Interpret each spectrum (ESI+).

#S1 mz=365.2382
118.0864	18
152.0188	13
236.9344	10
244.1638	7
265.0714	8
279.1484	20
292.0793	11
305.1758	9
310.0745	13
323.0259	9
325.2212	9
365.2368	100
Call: Ion formula C18H34N2NaO4+; adduct and structure open. This ion alone may not settle the call. RT = 5.2 min

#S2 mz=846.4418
119.0837	30 <C9H11+>
135.0879	13
147.0562	14
167.0806	15
172.0667	12
230.1339	17
251.1626	17 <C15H23O3+>
295.1190	11 <C15H19O6+>
402.1458	11 <C28H20NO2+>
415.1449	17 <C33H19+>
415.2099	100
416.2220	49 <C27H30NO3+>
431.9483	13
432.2367	46
433.2394	12
437.1953	47 <C26H29O6+>
717.9125	12
807.9974	35
Call: Tentative composition C48H64NO12+. This ion alone may not settle the call. RT = 5.2 min

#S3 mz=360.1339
97.1002	5
167.0600	23 <C11H7N2+ loss of C10H11NO3>
168.0825	7 <C12H10N+ loss of C9H8N2O3>
185.0693	47 <C11H9N2O+ loss of C10H9NO2>
186.0811	10
194.0753	5
213.0663	12 <C12H9N2O2+ loss of C9H9NO>
214.0405	6
214.0679	11
237.0715	5
278.0787	6 <C17H12NO3+ loss of C4H6N2>
296.1039	15
298.1428	7
314.1283	39 <C20H16N3O+ loss of CH2O2>
315.1399	4
321.0227	6
342.1178	13
360.1365	100 <precursor>
Call: Tentative composition C21H18N3O3+. RT = 5.3 min.
Ranked candidates for C21H17N3O3 [M+H]+: O=C(NC(Cc1ccccc1)C(=O)O)c1nccc2c1[nH]c1ccccc12 16%; Cc1ccc(N2C(=O)C3Nc4c(c(=O)[nH]c5ccccc45)C3C2=O)cc1C 5%; something else 79%

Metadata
Organism: Staphylococcus epidermidis
Instrument: maXis
Medium: Tryptic Soy Broth
Material: bacterial culture supernatant extract
Extract: methanol
Setting: healthy human skin isolate
Data set: Staphylococcus healthy skin isolates
MassIVE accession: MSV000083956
